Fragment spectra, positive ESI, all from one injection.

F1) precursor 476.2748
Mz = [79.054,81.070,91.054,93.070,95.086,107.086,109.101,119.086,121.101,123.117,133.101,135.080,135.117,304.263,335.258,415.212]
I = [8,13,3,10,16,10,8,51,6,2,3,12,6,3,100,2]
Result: Low-mass fragments fit 135.117 C10H15+, 135.080 C9H11O+, 121.101 C9H13+, 119.086 C9H11+, 109.101 C8H13+, 107.086 C8H11+, 95.086 C7H11+, 93.070 C7H9+, 81.070 C6H9+, 79.054 C6H7+. Candidate ion formulas, none certain: C21H44NNaO7P+, score 0.27. Eluted at 4.8 min.

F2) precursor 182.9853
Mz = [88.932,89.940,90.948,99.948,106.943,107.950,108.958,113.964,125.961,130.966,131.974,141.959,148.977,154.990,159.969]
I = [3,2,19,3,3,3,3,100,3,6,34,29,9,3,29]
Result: Reads as inorganic or metal-containing ion. (p = 0.80). Eluted at 4.9 min.

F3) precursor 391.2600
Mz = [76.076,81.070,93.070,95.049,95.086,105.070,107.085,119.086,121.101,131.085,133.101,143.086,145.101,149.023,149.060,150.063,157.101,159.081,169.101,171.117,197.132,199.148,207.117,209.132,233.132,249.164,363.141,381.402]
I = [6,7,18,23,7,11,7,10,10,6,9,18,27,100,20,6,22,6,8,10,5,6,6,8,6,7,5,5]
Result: Candidate ion formulas, none certain: C22H35N2O4+, score 0.57. Top candidate: [M+H]+ of C22H34N2O4. Under C22H35N2O4+: peaks explained: 249.164 C19H21+, 209.132 C16H17+, 207.117 C16H15+, 199.148 C15H19+, 197.132 C15H17+, 171.117 C13H15+, 169.101 C13H13+, 159.081 C11H11O+, 157.101 C12H13+, 149.060 C9H9O2+, 149.023 C8H5O3+, 145.101 C11H13+, 143.086 C11H11+, 133.101 C10H13+, 131.085 C10H11+, 121.101 C9H13+, 119.086 C9H11+, 107.085 C8H11+, 105.070 C8H9+, 95.086 C7H11+, 95.049 C6H7O+, 93.070 C7H9+, 81.070 C6H9+, 76.076 C3H10NO+. Eluted at 5.0 min.

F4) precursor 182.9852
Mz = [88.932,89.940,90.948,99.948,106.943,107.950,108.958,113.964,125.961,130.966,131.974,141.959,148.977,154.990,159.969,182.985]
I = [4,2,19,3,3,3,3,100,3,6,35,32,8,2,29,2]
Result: Reads as inorganic or metal-containing ion. (p = 0.80). Eluted at 5.0 min.

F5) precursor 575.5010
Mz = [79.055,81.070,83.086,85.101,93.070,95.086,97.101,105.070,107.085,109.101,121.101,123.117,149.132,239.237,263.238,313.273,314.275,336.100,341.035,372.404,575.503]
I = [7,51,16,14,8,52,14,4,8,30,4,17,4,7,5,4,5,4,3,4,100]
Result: Low-mass fragments fit 149.132 C11H17+, 123.117 C9H15+, 121.101 C9H13+, 109.101 C8H13+, 107.085 C8H11+, 105.070 C8H9+, 97.101 C7H13+, 95.086 C7H11+, 93.070 C7H9+, 85.101 C6H13+, 83.086 C6H11+, 81.070 C6H9+, 79.055 C6H7+. Candidate ion formulas, none certain: C35H68NaO4+, score 0.10. Eluted at 5.1 min.

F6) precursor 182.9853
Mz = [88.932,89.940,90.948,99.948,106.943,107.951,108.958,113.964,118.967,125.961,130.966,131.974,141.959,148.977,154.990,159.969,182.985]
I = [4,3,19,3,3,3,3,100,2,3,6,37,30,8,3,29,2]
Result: Reads as inorganic or metal-containing ion. (p = 0.80). Eluted at 5.1 min.

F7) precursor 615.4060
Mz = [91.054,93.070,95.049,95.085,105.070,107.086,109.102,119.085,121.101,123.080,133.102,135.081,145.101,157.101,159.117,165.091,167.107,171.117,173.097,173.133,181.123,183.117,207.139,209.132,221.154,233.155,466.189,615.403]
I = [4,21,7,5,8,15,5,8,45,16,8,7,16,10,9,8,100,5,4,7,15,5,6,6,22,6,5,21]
annotation = ["C7H7+","C7H9+","C6H7O+","C7H11+","C8H9+","C8H11+","C8H13+","C9H11+","C9H13+","C8H11O+","C10H13+","C9H11O+","C11H13+","C12H13+","C12H15+","C10H13O2+","C10H15O2+","C13H15+","C12H13O+","C13H17+","C11H17O2+","C14H15+","","C16H17+","C14H21O2+","","","C40H55O5+ (precursor)"]
Result: Ion formula probably C40H55O5+. (p = 0.68). Eluted at 5.1 min.

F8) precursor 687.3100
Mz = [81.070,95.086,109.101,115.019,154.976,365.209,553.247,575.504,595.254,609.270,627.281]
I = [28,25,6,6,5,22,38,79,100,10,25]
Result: Low-mass fragments fit 109.101 C8H13+, 95.086 C7H11+, 81.070 C6H9+. Eluted at 5.1 min.

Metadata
Sample origin: Cucumis melo
Acquired on: q-exactive
Sample metadata: time: 45 days plant; material: leaf; treatment: untreated seeds (control)
Dataset: Bacterized plants 2 - control and 3610
